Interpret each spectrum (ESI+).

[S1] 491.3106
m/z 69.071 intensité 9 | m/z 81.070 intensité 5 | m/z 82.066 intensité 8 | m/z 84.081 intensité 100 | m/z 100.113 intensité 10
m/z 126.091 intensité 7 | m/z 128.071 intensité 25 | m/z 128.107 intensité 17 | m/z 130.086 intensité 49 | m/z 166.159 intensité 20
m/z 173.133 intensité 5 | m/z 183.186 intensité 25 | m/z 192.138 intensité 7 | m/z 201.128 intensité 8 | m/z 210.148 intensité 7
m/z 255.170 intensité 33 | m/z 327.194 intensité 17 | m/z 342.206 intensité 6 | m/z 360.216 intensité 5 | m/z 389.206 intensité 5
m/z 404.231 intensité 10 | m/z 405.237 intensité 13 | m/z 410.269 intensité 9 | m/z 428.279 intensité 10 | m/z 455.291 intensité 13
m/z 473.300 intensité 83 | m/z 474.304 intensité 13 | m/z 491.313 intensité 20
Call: Best ion formula, uncertain: C27H43N2O6+. (p = 0.77). RT 4.6 min.
Fragment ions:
  m/z 69.071 C5H9+
  m/z 81.070 C6H9+
  m/z 82.066 C5H8N+
  m/z 84.081 C5H10N+
  m/z 100.113 C6H14N+
  m/z 126.091 C7H12NO+
  m/z 128.071 C6H10NO2+
  m/z 128.107 C7H14NO+
  m/z 130.086 C6H12NO2+
  m/z 166.159 C11H20N+
  m/z 173.133 C13H17+
  m/z 183.186 C11H23N2+
  m/z 192.138 C12H18NO+
  m/z 201.128 C14H17O+
  m/z 210.148 C12H20NO2+
  m/z 255.170 C13H23N2O3+
  m/z 342.206 C21H28NO3+
  m/z 410.269 C26H36NO3+ (loss of CH7NO3)
  m/z 455.291 C27H39N2O4+ (loss of 2 H2O)
  m/z 473.300 C27H41N2O5+ (loss of H2O)
  m/z 491.313 C27H43N2O6+ (precursor)

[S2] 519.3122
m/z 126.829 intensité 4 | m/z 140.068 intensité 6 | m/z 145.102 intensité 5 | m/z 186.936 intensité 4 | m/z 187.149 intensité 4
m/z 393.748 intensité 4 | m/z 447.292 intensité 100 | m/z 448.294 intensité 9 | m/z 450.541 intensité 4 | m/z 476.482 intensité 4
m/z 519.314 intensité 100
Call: Tentatively CCCCCCCOCCOCCOCCOCCOCCOCCOCCOCCC(=O)O (C24H48O10, [M+Na]+). A better scan would help confirm this. (p = 0.56). RT 4.6 min.
Chance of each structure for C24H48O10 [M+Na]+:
  0.56 CCCCCCCOCCOCCOCCOCCOCCOCCOCCOCCC(=O)O
  0.44 none of these
Fragment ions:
  m/z 145.102 C11H13+
  m/z 187.149 C14H19+
  m/z 447.292 C21H44NaO8+ (loss of C3H4O2)
  m/z 519.314 C24H48NaO10+ (precursor)

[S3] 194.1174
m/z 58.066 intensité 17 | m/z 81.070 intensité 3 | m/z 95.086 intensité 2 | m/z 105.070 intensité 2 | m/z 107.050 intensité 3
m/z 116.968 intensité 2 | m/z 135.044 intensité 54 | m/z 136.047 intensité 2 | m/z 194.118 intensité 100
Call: Tentatively (4-carboxyphenyl)methyl-trimethylazanium, C[N+](C)(C)Cc1ccc(C(=O)O)cc1 (C11H16NO2, [M]+). (p = 0.57). RT 4.3 min.
Chance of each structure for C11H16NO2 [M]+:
  0.57 (4-carboxyphenyl)methyl-trimethylazanium, C[N+](C)(C)Cc1ccc(C(=O)O)cc1
  0.06 (3-carboxyphenyl)methyl-trimethylazanium, C[N+](C)(C)Cc1cccc(C(=O)O)c1
  0.37 none of these
Fragment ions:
  m/z 58.066 C3H8N+
  m/z 81.070 C6H9+
  m/z 95.086 C7H11+ (loss of C4H5NO2)
  m/z 105.070 C8H9+ (loss of C3H7NO2)
  m/z 107.050 C7H7O+ (loss of C4H9NO)
  m/z 135.044 C8H7O2+ (loss of C3H9N)
  m/z 194.118 C11H16NO2+ (precursor)

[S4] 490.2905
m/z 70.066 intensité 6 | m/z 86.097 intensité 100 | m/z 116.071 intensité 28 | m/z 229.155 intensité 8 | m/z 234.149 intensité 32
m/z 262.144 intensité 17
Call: Best ion formula, uncertain: C26H40N3O6+. (p = 0.86). RT 4.5 min.
Fragment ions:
  m/z 70.066 C4H8N+
  m/z 86.097 C5H12N+
  m/z 116.071 C5H10NO2+
  m/z 229.155 C11H21N2O3+
  m/z 234.149 C14H20NO2+
  m/z 262.144 C15H20NO3+

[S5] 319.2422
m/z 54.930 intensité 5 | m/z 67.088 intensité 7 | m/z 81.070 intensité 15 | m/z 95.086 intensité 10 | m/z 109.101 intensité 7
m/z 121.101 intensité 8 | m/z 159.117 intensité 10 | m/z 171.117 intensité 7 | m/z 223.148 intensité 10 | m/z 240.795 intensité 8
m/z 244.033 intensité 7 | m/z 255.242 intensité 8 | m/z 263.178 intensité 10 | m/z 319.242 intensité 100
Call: Best ion formula, uncertain: C24H31+. This ion alone may not settle the call. (p = 0.74). RT 4.6 min.
Fragment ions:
  m/z 81.070 C6H9+
  m/z 95.086 C7H11+
  m/z 109.101 C8H13+
  m/z 121.101 C9H13+
  m/z 159.117 C12H15+
  m/z 171.117 C13H15+
  m/z 223.148 C17H19+ (loss of C7H12)
  m/z 319.242 C24H31+ (precursor)

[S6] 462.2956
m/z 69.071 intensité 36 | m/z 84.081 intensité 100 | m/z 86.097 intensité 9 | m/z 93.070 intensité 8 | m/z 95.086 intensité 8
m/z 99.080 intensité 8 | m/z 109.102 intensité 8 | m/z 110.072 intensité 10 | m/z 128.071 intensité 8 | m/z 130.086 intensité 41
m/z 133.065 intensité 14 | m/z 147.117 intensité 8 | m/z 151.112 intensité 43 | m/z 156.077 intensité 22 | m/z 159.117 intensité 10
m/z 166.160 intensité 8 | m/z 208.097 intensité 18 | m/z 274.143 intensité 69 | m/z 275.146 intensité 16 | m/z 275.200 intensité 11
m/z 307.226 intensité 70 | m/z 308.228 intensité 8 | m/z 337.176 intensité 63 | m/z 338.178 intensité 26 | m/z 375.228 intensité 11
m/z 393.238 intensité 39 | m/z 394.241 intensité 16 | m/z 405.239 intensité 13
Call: Low-mass fragments fit 166.160 C11H20N+, 159.117 C12H15+, 156.077 C6H10N3O2+, 147.117 C11H15+, 130.086 C6H12NO2+, 128.071 C6H10NO2+, 110.072 C5H8N3+, 109.102 C8H13+, 99.080 C6H11O+, 95.086 C7H11+, 93.070 C7H9+, 86.097 C5H12N+, 84.081 C5H10N+, 69.071 C5H9+. Commonly read as 84.081 (lysine or pipecolate immonium), though other structures fit. No confident formula. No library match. RT 4.7 min.

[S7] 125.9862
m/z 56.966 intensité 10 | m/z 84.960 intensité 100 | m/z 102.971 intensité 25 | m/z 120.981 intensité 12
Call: Likely calcium adduct ion: CaC3H4NO2+. (p = 0.65). RT 4.4 min.

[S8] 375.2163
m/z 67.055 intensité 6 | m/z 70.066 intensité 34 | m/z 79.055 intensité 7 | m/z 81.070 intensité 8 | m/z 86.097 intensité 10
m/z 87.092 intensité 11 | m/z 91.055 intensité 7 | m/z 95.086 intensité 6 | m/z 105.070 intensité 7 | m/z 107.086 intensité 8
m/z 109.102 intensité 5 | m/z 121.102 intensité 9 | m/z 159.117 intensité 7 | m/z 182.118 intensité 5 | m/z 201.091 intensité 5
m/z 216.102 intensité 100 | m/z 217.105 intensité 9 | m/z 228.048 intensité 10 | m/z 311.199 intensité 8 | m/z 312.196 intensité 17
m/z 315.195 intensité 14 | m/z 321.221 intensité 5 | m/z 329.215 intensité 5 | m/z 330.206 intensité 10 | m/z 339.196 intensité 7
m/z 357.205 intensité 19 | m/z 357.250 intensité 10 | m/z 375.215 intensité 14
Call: Losses from the precursor: C2H4O2 to 315.195. Low-mass fragments fit 159.117 C12H15+, 121.102 C9H13+, 107.086 C8H11+, 105.070 C8H9+, 95.086 C7H11+, 91.055 C7H7+, 87.092 C4H11N2+, 86.097 C5H12N+, 81.070 C6H9+, 79.055 C6H7+, 70.066 C4H8N+, 67.055 C5H7+. Commonly read as 70.066 (proline immonium), though other structures fit. No confident formula. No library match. RT 4.2 min.

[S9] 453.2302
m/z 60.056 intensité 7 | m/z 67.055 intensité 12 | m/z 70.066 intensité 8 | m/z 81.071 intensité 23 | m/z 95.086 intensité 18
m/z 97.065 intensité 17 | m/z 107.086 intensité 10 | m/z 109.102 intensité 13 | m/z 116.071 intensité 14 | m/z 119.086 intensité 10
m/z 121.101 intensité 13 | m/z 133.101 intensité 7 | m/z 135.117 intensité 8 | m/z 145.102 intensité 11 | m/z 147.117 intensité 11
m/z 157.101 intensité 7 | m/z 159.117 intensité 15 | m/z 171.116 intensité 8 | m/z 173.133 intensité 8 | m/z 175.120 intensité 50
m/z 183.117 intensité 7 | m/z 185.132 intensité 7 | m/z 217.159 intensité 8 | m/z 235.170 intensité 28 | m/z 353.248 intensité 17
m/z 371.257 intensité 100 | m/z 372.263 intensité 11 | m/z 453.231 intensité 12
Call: Low-mass fragments fit 173.133 C13H17+, 159.117 C12H15+, 157.101 C12H13+, 147.117 C11H15+, 145.102 C11H13+, 135.117 C10H15+, 133.101 C10H13+, 121.101 C9H13+, 119.086 C9H11+, 116.071 C5H10NO2+, 109.102 C8H13+, 107.086 C8H11+, 97.065 C6H9O+, 95.086 C7H11+, 81.071 C6H9+, 70.066 C4H8N+. No confident formula. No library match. RT 4.4 min.

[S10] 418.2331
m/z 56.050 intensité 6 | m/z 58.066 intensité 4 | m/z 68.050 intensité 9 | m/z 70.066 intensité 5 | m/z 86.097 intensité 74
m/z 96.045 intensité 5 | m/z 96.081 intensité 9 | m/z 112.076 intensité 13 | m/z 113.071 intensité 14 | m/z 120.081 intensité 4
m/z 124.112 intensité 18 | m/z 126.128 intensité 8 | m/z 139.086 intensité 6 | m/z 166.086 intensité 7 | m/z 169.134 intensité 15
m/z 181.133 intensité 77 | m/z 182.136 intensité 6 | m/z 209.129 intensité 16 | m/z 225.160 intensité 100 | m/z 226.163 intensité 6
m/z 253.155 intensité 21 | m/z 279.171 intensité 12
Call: Formula candidates: C22H32N3O5+, score 0.66. Top candidate: [M+H]+ of C22H31N3O5. Under C22H32N3O5+: fragment formulas: 279.171 C15H23N2O3+, 253.155 C13H21N2O3+, 225.160 C12H21N2O2+, 209.129 C11H17N2O2+, 181.133 C10H17N2O+, 169.134 C9H17N2O+, 166.086 C9H12NO2+, 139.086 C7H11N2O+, 126.128 C8H16N+, 124.112 C8H14N+, 120.081 C8H10N+, 113.071 C5H9N2O+, 112.076 C6H10NO+, 96.081 C6H10N+, 96.045 C5H6NO+, 86.097 C5H12N+, 70.066 C4H8N+, 68.050 C4H6N+, 58.066 C3H8N+, 56.050 C3H6N+. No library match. RT 4.4 min.

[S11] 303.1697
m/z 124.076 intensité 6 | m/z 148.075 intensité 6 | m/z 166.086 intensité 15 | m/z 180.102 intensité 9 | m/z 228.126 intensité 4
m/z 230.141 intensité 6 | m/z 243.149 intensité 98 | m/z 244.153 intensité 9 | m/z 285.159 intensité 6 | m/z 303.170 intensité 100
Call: [M+H]+ of C17H22N2O3; a weak lead is CCC1=C(C)C(=O)NC1=Cc1[nH]c(C)c(CCC(=O)O)c1C or something close to it. (p = 0.52). RT 4.6 min.
Chance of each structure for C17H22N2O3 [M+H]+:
  0.29 CCC1=C(C)C(=O)NC1=Cc1[nH]c(C)c(CCC(=O)O)c1C
  0.05 CCC1=C(CC)C(=Cc2[nH]cc(CCC(=O)O)c2C)NC1=O
  0.04 CCC1=C(C)C(=O)NC1=Cc1cc(C)c(CCCC(=O)O)[nH]1
  0.62 none of these
Fragment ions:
  m/z 124.076 C7H10NO+
  m/z 148.075 C9H10NO+
  m/z 166.086 C9H12NO2+
  m/z 180.102 C10H14NO2+
  m/z 243.149 C15H19N2O+ (loss of C2H4O2)
  m/z 285.159 C17H21N2O2+ (loss of H2O)
  m/z 303.170 C17H23N2O3+ (precursor)

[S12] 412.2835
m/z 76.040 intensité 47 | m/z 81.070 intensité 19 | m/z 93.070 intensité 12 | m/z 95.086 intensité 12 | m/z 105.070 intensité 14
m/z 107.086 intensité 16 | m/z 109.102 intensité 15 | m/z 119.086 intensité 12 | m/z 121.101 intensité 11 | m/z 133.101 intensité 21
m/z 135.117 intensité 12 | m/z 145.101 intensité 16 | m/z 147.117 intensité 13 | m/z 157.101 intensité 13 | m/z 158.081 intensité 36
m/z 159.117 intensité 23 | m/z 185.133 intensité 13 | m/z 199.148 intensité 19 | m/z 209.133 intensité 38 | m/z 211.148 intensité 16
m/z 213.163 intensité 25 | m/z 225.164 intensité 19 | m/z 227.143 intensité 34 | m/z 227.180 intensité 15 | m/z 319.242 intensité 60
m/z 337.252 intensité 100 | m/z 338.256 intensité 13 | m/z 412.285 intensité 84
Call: C26H38NO3+; most likely C26H41NO5 as [M+H-2H2O]+. No structure assigned. Likely class: Steroids and steroid derivatives. (p = 0.90). RT 4.5 min.
Fragment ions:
  m/z 76.040 C2H6NO2+
  m/z 81.070 C6H9+
  m/z 93.070 C7H9+
  m/z 95.086 C7H11+
  m/z 105.070 C8H9+
  m/z 107.086 C8H11+
  m/z 109.102 C8H13+
  m/z 119.086 C9H11+
  m/z 121.101 C9H13+
  m/z 133.101 C10H13+
  m/z 135.117 C10H15+
  m/z 145.101 C11H13+
  m/z 147.117 C11H15+
  m/z 157.101 C12H13+
  m/z 158.081 C7H12NO3+
  m/z 159.117 C12H15+
  m/z 185.133 C14H17+
  m/z 199.148 C15H19+
  m/z 209.133 C16H17+
  m/z 211.148 C16H19+
  m/z 225.164 C17H21+
  m/z 227.143 C16H19O+
  m/z 227.180 C17H23+
  m/z 319.242 C24H31+ (loss of C2H7NO3)
  m/z 337.252 C24H33O+ (loss of C2H5NO2)
  m/z 412.285 C26H38NO3+ (precursor)

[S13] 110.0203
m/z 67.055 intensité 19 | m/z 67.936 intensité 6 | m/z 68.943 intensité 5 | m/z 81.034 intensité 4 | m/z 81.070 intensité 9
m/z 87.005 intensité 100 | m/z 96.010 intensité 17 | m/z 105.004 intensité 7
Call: Likely magnesium adduct ion: MgC2H4N3O+. A better scan would help confirm this. (p = 0.90). RT 4.6 min.

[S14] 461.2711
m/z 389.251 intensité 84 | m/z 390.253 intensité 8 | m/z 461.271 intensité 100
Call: C21H42NaO9+; most likely C21H42O9 as [M+Na]+. No structure assigned. A better scan would help confirm this. (p = 0.91). RT 4.3 min.
Chance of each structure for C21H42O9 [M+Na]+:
  0.35 CCCCCCOCCOCCOCCOCCOCCOCCOCCC(=O)O
  0.15 CC(O)COC(C)COC(C)COC(C)COC(C)COC(C)COCCC(=O)O
  0.50 none of these
Fragment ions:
  m/z 389.251 C18H38NaO7+ (loss of C3H4O2)
  m/z 461.271 C21H42NaO9+ (precursor)

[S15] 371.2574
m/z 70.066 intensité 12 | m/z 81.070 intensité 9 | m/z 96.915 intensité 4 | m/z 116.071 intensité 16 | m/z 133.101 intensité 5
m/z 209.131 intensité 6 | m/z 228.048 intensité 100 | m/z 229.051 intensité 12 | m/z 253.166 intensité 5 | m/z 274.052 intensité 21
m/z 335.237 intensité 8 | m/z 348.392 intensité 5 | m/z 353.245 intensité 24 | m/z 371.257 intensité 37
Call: Low-mass fragments fit 116.071 C5H10NO2+, 81.070 C6H9+, 70.066 C4H8N+. No confident formula. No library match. RT 4.4 min.

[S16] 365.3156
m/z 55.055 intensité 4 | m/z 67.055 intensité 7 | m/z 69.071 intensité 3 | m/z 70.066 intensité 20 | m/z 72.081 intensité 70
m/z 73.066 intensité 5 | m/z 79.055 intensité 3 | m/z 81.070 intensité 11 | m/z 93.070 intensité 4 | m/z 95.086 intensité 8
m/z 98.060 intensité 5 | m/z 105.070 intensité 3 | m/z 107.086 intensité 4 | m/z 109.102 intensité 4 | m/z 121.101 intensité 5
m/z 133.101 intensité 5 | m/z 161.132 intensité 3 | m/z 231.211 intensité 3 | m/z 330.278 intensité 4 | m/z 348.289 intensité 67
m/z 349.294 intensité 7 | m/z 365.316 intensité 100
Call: A weak lead: FA 18:3;O amide of putrescine, C22H40N2O2, [M+H]+. (p = 0.85). RT 4.6 min.
Fragment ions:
  m/z 55.055 C4H7+
  m/z 67.055 C5H7+
  m/z 69.071 C5H9+
  m/z 70.066 C4H8N+
  m/z 72.081 C4H10N+
  m/z 73.066 C4H9O+
  m/z 79.055 C6H7+
  m/z 81.070 C6H9+
  m/z 93.070 C7H9+
  m/z 95.086 C7H11+
  m/z 98.060 C5H8NO+
  m/z 105.070 C8H9+
  m/z 107.086 C8H11+
  m/z 109.102 C8H13+
  m/z 121.101 C9H13+
  m/z 133.101 C10H13+
  m/z 161.132 C12H17+
  m/z 231.211 C17H27+
  m/z 348.289 C22H38NO2+ (loss of NH3)
  m/z 365.316 C22H41N2O2+ (precursor)

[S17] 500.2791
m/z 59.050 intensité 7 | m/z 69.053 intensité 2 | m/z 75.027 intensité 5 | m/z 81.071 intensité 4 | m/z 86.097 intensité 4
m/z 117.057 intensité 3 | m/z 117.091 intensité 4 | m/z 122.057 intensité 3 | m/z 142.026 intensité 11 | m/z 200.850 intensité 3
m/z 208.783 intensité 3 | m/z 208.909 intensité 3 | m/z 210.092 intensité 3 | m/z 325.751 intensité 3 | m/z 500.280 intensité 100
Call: C27H43NNaO4S+; most likely C27H43NO4S as [M+Na]+. No structure assigned. Likely class: Steroids and steroid derivatives. This ion alone may not settle the call. (p = 0.82). RT 4.6 min.
Fragment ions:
  m/z 59.050 C3H7O+
  m/z 75.027 C3H7S+
  m/z 81.071 C6H9+
  m/z 86.097 C5H12N+
  m/z 117.057 C8H7N+•
  m/z 117.091 C6H13O2+
  m/z 122.057 C5H9NNaO+
  m/z 142.026 C7H5NNaO+
  m/z 210.092 C14H12NO+
  m/z 500.280 C27H43NNaO4S+ (precursor)

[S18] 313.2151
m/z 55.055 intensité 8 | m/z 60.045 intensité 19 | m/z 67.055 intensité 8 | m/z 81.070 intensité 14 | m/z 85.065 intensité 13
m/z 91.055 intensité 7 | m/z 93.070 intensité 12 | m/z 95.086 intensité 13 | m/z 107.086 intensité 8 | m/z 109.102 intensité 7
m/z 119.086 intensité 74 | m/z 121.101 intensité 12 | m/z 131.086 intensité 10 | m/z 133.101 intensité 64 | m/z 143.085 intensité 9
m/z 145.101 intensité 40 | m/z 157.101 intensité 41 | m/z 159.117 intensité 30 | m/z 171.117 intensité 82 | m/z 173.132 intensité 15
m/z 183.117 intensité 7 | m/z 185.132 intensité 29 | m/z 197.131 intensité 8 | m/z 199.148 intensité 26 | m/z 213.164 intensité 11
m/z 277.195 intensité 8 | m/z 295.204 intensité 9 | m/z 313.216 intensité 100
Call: Best ion formula, uncertain: C21H29O2+. (p = 0.81). RT 4.5 min.
Fragment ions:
  m/z 55.055 C4H7+
  m/z 67.055 C5H7+
  m/z 81.070 C6H9+
  m/z 85.065 C5H9O+
  m/z 91.055 C7H7+
  m/z 93.070 C7H9+
  m/z 95.086 C7H11+
  m/z 107.086 C8H11+
  m/z 109.102 C8H13+
  m/z 119.086 C9H11+
  m/z 121.101 C9H13+
  m/z 131.086 C10H11+
  m/z 133.101 C10H13+
  m/z 143.085 C11H11+
  m/z 145.101 C11H13+
  m/z 157.101 C12H13+
  m/z 159.117 C12H15+
  m/z 171.117 C13H15+
  m/z 173.132 C13H17+
  m/z 183.117 C14H15+
  m/z 185.132 C14H17+
  m/z 199.148 C15H19+
  m/z 213.164 C16H21+
  m/z 277.195 C21H25+ (loss of 2 H2O)
  m/z 313.216 C21H29O2+ (precursor)

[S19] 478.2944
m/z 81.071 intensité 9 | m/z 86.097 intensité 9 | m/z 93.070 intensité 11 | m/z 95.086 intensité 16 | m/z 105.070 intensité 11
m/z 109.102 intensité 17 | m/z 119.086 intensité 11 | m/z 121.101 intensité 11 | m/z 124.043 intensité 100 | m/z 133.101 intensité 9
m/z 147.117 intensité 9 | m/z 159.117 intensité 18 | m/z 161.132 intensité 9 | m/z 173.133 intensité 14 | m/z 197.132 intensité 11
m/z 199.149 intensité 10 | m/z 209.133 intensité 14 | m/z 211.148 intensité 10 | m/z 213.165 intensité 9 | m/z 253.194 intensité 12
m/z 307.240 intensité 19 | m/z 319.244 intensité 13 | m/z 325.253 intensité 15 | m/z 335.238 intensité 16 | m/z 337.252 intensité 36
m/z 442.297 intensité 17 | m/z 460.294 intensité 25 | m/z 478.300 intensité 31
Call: Low-mass fragments fit 173.133 C13H17+, 159.117 C12H15+, 147.117 C11H15+, 133.101 C10H13+, 121.101 C9H13+, 119.086 C9H11+, 109.102 C8H13+, 105.070 C8H9+, 95.086 C7H11+, 93.070 C7H9+, 81.071 C6H9+. No confident formula. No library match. RT 4.2 min.

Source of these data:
Organism: Rattus norvegicus
MS platform: Q Exactive
Preparation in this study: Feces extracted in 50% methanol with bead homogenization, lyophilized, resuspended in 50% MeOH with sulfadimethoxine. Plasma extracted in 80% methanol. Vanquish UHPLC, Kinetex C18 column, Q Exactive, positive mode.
Strain: Sprague Dawley
Time: time point 1
Extract: methanol-water methanol-water (1:1)
Latitude and longitude as deposited: 42.06 N, 87.67 W
Method: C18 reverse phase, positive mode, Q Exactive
Material: feces
Treatment: control diet
Title: ONR Primary - Stool and Plasma
